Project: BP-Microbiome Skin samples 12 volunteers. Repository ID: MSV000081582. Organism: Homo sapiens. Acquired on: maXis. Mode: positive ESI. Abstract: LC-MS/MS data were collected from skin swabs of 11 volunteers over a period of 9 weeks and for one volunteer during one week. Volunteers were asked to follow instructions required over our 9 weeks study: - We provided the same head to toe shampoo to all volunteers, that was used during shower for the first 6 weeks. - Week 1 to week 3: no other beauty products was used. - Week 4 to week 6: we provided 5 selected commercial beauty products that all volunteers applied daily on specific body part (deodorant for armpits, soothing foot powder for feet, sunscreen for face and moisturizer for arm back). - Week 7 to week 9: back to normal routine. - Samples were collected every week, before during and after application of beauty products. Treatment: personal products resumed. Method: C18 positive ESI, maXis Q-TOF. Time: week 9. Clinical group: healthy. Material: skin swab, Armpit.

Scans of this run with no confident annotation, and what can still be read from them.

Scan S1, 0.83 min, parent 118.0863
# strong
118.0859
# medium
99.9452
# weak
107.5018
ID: Composition C5H12NO2+; not identified further. A better scan would help confirm this.

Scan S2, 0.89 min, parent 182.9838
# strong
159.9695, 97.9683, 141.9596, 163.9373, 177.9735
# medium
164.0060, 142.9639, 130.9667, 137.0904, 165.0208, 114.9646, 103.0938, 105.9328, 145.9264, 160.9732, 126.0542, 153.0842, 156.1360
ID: Reads as inorganic or metal-containing ion. A better scan would help confirm this. Confidence 0.78.

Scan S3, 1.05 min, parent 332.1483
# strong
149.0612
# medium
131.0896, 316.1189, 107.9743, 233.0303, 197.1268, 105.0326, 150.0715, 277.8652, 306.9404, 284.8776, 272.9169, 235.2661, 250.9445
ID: Composition C18H22NO5+; not identified further. A better scan would help confirm this. Some main peaks are unassigned, so the spectrum may be mixed.

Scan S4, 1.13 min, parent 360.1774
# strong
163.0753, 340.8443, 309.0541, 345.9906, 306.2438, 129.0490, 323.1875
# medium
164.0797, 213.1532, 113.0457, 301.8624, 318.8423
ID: Ion formula probably C20H26NO5+. A better scan would help confirm this. Some main peaks are unassigned, so the spectrum may be mixed.

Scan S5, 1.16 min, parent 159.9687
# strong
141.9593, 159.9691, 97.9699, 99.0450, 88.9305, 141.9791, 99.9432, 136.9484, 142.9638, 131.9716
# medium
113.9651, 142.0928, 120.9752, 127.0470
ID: Ion formula probably C4H2NO4S+. A better scan would help confirm this.

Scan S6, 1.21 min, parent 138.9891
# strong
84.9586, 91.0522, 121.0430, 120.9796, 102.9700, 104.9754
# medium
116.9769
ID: Reads as inorganic or metal-containing ion. A better scan would help confirm this. Confidence 0.77.

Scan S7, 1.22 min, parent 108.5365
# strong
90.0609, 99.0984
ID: Reads as inorganic or metal-containing ion. A better scan would help confirm this. Confidence 0.59.

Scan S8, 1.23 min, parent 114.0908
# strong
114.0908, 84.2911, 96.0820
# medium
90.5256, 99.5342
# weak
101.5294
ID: Composition C6H12NO+; not identified further. A better scan would help confirm this.

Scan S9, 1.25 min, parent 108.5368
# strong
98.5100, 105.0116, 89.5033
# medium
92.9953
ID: Reads as inorganic or metal-containing ion. A better scan would help confirm this. Confidence 0.64.

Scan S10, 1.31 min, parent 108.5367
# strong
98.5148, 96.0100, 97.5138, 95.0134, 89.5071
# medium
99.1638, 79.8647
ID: Reads as inorganic or metal-containing ion. A better scan would help confirm this. Confidence 0.74.

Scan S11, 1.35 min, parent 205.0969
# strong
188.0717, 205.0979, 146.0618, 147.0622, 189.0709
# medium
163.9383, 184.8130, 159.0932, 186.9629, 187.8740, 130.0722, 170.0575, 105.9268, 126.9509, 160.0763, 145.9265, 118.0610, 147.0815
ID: Likely formula C11H12N2O2 ([M+H]+, ion C11H13N2O2+). Some main peaks are unassigned, so the spectrum may be mixed.

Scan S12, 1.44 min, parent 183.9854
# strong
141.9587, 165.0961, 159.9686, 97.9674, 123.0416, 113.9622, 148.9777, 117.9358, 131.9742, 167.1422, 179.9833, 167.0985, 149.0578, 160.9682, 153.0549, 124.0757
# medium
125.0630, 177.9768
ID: Reads as inorganic or metal-containing ion. A better scan would help confirm this. Confidence 0.78.

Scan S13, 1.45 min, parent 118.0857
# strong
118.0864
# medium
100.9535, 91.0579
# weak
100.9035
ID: Ion formula probably C5H12NO2+.

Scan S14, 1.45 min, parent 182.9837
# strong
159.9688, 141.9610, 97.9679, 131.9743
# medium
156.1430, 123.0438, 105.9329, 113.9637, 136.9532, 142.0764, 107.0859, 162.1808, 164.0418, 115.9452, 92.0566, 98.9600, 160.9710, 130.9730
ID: Reads as inorganic or metal-containing ion. A better scan would help confirm this. Confidence 0.74.

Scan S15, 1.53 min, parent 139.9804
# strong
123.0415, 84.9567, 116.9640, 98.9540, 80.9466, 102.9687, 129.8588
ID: Reads as inorganic or metal-containing ion. A better scan would help confirm this. Confidence 0.64.

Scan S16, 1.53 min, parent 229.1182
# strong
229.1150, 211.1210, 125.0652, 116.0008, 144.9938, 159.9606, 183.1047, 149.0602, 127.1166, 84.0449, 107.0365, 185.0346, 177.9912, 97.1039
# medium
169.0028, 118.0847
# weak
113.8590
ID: By mass alone: 118.0847 C5H12NO2+, 84.0449 C4H6NO+. Possible markers: 84.0449 (glutamate or glutamine fragment).

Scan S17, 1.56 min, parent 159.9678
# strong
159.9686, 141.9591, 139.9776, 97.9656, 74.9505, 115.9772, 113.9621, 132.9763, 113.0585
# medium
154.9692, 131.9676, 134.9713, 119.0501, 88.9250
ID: Reads as inorganic or metal-containing ion. A better scan would help confirm this. Confidence 0.72.

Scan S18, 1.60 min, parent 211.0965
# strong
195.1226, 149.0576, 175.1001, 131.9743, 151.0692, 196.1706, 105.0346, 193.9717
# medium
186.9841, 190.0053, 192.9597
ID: Composition C11H15O4+; not identified further. A better scan would help confirm this. Some main peaks are unassigned, so the spectrum may be mixed.

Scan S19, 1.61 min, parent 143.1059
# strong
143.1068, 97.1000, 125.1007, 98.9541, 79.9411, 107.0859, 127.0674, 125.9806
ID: Likely formula C8H14O2 ([M+H]+, ion C8H15O2+).

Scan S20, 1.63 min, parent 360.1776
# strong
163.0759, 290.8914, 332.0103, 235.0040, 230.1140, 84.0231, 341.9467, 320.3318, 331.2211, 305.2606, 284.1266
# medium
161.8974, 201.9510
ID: Ion formula probably C20H26NO5+. A better scan would help confirm this. Some main peaks are unassigned, so the spectrum may be mixed.

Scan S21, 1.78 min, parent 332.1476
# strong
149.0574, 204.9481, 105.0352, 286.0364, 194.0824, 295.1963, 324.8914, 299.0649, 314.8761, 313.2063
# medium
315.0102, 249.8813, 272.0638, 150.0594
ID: Composition C18H22NO5+; not identified further. A better scan would help confirm this. Some main peaks are unassigned, so the spectrum may be mixed.

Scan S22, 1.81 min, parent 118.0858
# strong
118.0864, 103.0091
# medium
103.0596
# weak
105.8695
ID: Ion formula probably C5H12NO2+.

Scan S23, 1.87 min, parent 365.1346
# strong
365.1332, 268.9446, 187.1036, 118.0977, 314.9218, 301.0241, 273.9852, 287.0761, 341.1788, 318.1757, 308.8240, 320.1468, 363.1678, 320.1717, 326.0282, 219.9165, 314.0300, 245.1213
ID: Ion formula probably C20H22NaO5+. This ion alone may not settle the call. Some main peaks are unassigned, so the spectrum may be mixed.

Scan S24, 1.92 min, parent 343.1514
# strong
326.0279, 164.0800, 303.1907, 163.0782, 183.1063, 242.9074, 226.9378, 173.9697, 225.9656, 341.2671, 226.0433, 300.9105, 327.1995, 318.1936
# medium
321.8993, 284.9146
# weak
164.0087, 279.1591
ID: Ion formula probably C20H23O5+. A better scan would help confirm this. Some main peaks are unassigned, so the spectrum may be mixed.

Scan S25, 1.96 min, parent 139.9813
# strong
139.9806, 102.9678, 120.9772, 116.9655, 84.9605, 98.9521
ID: Reads as inorganic or metal-containing ion. A better scan would help confirm this. Confidence 0.78.
